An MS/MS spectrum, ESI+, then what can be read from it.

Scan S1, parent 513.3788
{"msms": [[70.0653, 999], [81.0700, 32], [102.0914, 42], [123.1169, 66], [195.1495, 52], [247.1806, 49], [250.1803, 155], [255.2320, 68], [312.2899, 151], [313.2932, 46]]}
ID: Small ions: 123.1169 C9H15+, 70.0653 C4H8N+. Retention time: 6.8 min.

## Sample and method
Organism listed for the study: Alternaria
Mass spectrometer: Q Exactive
Extract: ethyl acetate
Method: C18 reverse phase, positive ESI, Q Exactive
Material: fungal culture extract
Time: 3 weeks
Project: Chemical and Genetic Fungal Diversity
Keywords: LCMS, ALTERNARIA
